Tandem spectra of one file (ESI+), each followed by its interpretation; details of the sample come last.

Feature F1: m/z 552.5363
81.0696 / 12.73 [C6H9+] | 83.0849 / 6.71 [C6H11+] | 95.0855 / 21.14 [C7H11+] | 107.0852 / 7.04 [C8H11+] | 109.1003 / 8.47 [C8H13+] | 119.0867 / 8.26 | 123.1167 / 6.03 [C9H15+] | 131.0886 / 7.18 | 133.0987 / 6.71 | 135.0801 / 7.45 [C9H11O+] | 135.1172 / 6.30 [C10H15+] | 143.0868 / 7.86 | 153.0952 / 5.76 | 159.1158 / 9.28 [C12H15+] | 160.0777 / 7.04 | 177.1619 / 6.37 | 178.1703 / 5.76 | 205.1577 / 8.33 [C14H21O+] | 240.2665 / 7.32 | 247.2405 / 5.55 | 252.2657 / 8.87 | 264.2697 / 87.21 | 265.2728 / 21.28 | 270.2790 / 31.98 [C17H36NO+] | 278.2815 / 8.54 | 282.2832 / 12.60 | 288.2937 / 9.96 | 313.1845 / 10.57 | 459.3594 / 5.83 | 516.5038 / 9.15 | 532.5149 / 24.52 | 533.5153 / 11.32 | 534.5231 / 100.00 [C35H68NO2+ (H2O lost)] | 535.5278 / 19.92 | 550.6302 / 9.69 | 552.5331 / 32.25 [precursor]
ID: Likely formula C35H69NO3 ([M+H]+, ion C35H70NO3+). Class: Sphingolipids. Confidence 0.81. Retention 540 s.

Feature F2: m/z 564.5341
95.0853 / 4.34 [C7H11+] | 109.1009 / 4.81 [C8H13+] | 252.2684 / 4.55 [C17H34N+] | 262.2521 / 6.04 [C18H32N+] | 264.2688 / 100.00 [C18H34N+] | 265.2724 / 16.49 | 282.2812 / 25.76 | 310.3113 / 11.74 | 528.5119 / 6.40 [C36H66NO+ (2 H2O lost)] | 546.5248 / 37.13 [C36H68NO2+ (H2O lost)] | 547.5291 / 8.13
ID: A weak lead: Cer 36:2;O2, C36H69NO3, [M+H]+. Confidence 0.56. Retention 538 s.

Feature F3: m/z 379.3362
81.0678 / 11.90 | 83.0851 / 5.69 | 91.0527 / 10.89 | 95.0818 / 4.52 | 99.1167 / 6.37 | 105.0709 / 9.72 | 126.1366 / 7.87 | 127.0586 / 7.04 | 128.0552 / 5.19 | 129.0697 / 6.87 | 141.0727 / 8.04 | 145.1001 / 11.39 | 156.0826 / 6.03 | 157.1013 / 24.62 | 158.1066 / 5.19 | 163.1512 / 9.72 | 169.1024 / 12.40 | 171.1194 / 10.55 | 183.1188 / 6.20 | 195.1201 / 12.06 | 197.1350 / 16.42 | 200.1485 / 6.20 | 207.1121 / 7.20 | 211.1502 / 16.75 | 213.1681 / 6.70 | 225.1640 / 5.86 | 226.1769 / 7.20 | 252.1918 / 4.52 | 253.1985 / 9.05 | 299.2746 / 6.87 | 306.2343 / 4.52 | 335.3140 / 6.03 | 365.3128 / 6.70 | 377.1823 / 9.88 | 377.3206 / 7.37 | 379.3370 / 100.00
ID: Best ion formula, uncertain: C28H43+. The call may need more than this one scan. Retention 539 s.

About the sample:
Species: Homo sapiens
MS platform: maXis
Preparation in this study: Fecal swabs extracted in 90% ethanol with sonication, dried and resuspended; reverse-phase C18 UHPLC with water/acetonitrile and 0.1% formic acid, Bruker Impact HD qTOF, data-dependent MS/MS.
Extract: 90% ethanol
Material: feces (swab extract)
Data set: AMG 500 09202016
